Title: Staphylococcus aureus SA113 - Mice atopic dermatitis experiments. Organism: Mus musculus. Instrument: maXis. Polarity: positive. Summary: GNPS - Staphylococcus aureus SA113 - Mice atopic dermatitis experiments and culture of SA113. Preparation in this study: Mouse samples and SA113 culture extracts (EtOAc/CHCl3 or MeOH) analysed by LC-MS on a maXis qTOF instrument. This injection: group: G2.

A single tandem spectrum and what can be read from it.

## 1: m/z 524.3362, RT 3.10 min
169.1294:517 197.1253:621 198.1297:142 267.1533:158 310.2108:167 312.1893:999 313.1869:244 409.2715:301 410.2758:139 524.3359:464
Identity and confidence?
Ion C26H46N5O6+, likely [M+H]+ of C26H45N5O6; structure open. A better scan would help confirm this. (p = 0.73).
Peak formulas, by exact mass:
  409.2715 C22H37N2O5+ loss of C4H9N3O
  313.1869 C14H25N4O4+
  267.1533 C10H23N2O6+
  197.1253 C5H17N4O4+
Chance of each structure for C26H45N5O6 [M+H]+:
  0.32 CC(C)CC(NC(=O)C(N)C(C)C)C(=O)N1CCCC1C(=O)NC(C(=O)N1CCCC1C(=O)O)C(C)C
  0.03 CCC(C)C(NC(=O)C(N)C(C)C)C(=O)N1CCCC1C(=O)NC(C(=O)N1CCCC1C(=O)O)C(C)C (in silico)
  0.65 none of these
